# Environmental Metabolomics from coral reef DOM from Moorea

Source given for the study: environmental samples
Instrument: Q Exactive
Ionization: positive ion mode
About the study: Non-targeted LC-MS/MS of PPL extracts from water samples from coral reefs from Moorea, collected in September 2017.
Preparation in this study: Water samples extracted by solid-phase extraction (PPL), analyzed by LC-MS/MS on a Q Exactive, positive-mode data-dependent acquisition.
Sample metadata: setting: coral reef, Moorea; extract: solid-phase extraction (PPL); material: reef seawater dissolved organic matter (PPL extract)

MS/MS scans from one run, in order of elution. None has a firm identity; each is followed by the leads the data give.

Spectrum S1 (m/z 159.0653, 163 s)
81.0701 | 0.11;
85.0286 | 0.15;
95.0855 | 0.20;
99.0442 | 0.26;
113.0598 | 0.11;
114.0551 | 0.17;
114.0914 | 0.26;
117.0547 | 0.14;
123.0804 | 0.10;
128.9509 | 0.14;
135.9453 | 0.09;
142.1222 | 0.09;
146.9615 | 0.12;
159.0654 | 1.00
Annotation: Low-mass fragments fit 114.0551 C5H8NO2+, 99.0442 C5H7O2+, 85.0286 C4H5O2+.

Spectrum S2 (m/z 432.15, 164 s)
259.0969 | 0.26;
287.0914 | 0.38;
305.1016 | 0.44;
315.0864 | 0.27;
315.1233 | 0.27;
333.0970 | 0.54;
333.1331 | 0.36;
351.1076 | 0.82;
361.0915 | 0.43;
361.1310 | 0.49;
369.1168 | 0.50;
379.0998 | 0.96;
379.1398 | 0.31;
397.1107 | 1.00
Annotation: No annotation.

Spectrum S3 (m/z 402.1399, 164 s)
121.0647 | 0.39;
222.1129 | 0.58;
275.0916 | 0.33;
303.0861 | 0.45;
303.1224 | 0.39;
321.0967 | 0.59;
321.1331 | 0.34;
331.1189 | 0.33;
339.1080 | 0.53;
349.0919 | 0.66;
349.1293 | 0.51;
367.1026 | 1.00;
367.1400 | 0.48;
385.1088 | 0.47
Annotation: Low-mass fragments fit 121.0647 C8H9O+.

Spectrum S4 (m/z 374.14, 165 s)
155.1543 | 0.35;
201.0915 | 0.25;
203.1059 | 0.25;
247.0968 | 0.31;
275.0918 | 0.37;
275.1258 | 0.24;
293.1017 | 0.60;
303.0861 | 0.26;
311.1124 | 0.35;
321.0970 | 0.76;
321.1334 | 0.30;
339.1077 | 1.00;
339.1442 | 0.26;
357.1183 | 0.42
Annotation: Reads as calcium adduct ion (CaC16H29NO4Cl+). Estimated probability 0.71.

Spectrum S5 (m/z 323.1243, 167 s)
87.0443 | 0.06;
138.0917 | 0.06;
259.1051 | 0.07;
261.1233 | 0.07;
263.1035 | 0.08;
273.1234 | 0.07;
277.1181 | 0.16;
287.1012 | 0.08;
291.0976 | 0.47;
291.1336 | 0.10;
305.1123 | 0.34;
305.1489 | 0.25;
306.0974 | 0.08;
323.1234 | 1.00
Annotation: Low-mass fragments fit 138.0917 C8H12NO+, 87.0443 C4H7O2+.

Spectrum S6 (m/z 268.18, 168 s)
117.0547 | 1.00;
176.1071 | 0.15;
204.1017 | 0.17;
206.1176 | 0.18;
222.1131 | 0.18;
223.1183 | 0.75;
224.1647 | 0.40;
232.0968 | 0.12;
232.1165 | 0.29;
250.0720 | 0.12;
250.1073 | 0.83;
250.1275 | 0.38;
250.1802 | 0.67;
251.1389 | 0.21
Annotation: Not annotated.

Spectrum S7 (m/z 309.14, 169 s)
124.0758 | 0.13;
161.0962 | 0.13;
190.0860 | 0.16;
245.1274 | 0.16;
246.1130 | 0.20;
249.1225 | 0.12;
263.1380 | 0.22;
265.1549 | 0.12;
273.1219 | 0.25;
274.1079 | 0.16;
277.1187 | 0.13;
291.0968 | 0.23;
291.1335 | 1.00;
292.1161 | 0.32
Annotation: Likely metal adduct ion. Estimated probability 0.69.

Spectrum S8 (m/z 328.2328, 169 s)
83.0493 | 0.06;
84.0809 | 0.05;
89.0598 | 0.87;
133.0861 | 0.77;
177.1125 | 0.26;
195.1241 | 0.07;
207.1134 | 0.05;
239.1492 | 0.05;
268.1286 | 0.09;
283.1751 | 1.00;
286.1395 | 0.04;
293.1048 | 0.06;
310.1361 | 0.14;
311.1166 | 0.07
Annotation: Low-mass fragments fit 89.0598 C4H9O2+, 83.0493 C5H7O+. Commonly read as 89.0598 (polyethylene glycol unit), though other structures fit.

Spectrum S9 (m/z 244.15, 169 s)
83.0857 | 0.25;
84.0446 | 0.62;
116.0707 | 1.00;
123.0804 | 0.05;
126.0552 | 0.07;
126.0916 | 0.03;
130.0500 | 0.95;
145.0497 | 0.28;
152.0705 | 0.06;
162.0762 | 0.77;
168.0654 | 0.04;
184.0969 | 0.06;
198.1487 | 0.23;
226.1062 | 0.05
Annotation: Unknown.

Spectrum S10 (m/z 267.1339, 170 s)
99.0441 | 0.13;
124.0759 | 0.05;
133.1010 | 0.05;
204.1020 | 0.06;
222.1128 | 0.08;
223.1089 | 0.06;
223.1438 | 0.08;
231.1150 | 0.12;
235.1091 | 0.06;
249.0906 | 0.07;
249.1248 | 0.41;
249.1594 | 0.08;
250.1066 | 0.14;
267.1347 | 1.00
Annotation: Low-mass fragments fit 133.1010 C10H13+, 124.0759 C7H10NO+, 99.0441 C5H7O2+.

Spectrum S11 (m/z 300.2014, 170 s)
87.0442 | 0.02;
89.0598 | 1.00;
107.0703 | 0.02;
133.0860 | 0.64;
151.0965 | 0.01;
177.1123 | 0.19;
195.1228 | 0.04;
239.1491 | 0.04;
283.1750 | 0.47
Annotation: Low-mass fragments fit 89.0598 C4H9O2+. Commonly read as 89.0598 (polyethylene glycol unit), though other structures fit. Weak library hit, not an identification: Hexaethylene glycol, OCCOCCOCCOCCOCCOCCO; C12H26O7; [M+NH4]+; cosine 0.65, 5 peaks.

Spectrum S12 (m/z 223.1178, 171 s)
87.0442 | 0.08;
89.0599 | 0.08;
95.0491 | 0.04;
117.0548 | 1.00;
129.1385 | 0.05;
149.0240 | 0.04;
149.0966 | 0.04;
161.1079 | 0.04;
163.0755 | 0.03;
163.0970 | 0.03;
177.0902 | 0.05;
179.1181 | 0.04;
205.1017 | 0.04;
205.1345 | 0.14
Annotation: Low-mass fragments fit 117.0548 C5H9O3+, 89.0599 C4H9O2+, 87.0442 C4H7O2+.

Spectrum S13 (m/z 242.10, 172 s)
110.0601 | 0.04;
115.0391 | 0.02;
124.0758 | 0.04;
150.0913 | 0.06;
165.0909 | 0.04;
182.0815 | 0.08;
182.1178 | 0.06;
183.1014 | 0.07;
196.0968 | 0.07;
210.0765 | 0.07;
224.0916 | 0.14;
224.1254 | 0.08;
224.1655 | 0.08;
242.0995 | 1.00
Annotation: Low-mass fragments fit 115.0391 C5H7O3+.

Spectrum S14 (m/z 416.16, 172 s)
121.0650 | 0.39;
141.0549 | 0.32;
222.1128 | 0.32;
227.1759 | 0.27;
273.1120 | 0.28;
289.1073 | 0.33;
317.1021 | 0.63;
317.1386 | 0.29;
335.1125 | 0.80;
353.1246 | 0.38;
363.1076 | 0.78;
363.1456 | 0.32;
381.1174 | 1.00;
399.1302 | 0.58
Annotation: Low-mass fragments fit 141.0549 C7H9O3+, 121.0650 C8H9O+.

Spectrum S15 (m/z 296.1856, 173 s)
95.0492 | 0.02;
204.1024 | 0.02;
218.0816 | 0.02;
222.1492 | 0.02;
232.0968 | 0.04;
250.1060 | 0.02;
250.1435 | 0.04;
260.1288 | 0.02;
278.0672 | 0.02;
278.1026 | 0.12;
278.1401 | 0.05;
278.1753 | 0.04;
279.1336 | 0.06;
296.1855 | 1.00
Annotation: Low-mass fragments fit 95.0492 C6H7O+.

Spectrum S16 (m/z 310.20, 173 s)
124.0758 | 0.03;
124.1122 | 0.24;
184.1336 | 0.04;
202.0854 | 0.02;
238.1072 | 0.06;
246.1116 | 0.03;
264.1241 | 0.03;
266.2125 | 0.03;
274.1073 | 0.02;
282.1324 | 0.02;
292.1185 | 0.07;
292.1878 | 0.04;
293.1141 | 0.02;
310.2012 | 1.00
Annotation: Low-mass fragments fit 124.1122 C8H14N+, 124.0758 C7H10NO+.

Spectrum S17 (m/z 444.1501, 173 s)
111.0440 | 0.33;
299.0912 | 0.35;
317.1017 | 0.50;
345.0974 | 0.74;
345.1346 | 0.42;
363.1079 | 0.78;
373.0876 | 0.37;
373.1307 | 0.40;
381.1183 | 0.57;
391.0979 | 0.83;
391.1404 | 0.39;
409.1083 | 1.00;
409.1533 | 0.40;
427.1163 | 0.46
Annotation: Low-mass fragments fit 111.0440 C6H7O2+.

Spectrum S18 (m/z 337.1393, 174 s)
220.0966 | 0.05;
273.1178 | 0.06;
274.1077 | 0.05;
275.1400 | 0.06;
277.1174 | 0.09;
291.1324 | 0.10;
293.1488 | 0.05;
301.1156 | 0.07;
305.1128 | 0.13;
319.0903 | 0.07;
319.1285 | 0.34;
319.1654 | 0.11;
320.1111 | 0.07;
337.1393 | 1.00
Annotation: No annotation.

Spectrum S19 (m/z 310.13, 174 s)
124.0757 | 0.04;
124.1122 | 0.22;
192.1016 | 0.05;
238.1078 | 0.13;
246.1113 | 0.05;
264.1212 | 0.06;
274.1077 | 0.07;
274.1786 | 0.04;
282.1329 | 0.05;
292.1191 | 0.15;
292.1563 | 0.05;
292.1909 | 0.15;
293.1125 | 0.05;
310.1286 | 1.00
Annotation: Reads as calcium adduct ion (CaC12H25NO4Na+). Estimated probability 0.60.

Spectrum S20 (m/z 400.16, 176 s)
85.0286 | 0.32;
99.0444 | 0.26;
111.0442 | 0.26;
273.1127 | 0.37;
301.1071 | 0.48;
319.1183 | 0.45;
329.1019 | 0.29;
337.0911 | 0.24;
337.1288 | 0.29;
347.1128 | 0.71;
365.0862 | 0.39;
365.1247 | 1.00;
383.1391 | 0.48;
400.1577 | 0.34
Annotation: Low-mass fragments fit 111.0442 C6H7O2+, 99.0444 C5H7O2+, 85.0286 C4H5O2+.

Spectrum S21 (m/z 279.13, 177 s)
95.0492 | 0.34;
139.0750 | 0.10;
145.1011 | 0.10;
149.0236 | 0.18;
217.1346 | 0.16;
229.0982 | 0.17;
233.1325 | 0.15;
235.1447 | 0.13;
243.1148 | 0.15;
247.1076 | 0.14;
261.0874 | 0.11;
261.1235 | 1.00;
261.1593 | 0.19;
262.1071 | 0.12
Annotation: Low-mass fragments fit 95.0492 C6H7O+.

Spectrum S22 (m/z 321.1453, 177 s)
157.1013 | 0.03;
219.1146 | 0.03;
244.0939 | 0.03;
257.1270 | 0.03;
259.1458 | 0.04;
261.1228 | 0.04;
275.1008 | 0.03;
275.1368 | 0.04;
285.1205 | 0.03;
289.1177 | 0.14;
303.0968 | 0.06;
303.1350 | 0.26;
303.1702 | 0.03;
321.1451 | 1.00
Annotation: Low-mass fragments fit 157.1013 C12H13+.

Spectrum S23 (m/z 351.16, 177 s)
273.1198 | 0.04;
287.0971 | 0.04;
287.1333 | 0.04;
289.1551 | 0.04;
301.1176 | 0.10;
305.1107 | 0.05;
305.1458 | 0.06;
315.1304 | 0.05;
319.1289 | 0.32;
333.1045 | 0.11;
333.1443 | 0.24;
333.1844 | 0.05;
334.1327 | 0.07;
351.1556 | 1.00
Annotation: Reads as calcium adduct ion (CaC16H27N2O4+). Estimated probability 0.59.

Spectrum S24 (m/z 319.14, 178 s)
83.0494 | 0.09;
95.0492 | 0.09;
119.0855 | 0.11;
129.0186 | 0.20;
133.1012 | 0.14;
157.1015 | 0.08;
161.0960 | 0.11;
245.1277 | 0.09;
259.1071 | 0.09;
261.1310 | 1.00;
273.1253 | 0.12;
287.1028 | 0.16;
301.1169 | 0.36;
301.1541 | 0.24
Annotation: Low-mass fragments fit 133.1012 C10H13+, 129.0186 C5H5O4+, 119.0855 C9H11+.

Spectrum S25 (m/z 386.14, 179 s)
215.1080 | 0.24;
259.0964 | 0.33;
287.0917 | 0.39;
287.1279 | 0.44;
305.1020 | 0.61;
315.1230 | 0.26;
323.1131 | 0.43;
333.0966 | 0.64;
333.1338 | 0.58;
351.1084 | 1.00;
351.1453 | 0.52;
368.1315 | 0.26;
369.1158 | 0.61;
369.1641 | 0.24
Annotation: Unknown.

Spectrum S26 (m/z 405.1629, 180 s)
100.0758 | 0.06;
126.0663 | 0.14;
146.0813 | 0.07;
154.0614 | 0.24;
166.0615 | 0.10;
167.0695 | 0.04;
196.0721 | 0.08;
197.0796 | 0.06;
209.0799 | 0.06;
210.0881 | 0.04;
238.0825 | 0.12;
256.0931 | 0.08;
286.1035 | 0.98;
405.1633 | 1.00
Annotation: Low-mass fragments fit 154.0614 C6H8N3O2+, 146.0813 C6H12NO3+, 126.0663 C5H8N3O+.

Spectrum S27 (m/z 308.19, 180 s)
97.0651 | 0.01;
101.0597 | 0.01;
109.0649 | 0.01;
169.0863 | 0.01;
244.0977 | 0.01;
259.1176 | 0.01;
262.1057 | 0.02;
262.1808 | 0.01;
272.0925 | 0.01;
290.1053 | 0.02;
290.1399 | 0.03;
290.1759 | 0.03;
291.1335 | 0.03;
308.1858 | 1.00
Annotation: Low-mass fragments fit 101.0597 C5H9O2+, 97.0651 C6H9O+.

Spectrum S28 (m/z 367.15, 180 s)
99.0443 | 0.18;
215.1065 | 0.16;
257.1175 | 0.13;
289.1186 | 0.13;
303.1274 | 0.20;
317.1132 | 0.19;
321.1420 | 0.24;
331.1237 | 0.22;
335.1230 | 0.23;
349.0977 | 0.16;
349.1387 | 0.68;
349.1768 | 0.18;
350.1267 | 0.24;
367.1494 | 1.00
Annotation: Low-mass fragments fit 99.0443 C5H7O2+.

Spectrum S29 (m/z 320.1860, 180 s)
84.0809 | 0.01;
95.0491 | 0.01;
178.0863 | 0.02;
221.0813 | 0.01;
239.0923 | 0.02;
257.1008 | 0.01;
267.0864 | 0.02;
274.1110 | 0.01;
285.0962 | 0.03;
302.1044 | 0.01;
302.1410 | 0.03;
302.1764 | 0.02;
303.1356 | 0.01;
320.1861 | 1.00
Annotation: Low-mass fragments fit 95.0491 C6H7O+, 84.0809 C5H10N+. Commonly read as 84.0809 (lysine or pipecolate immonium), though other structures fit.
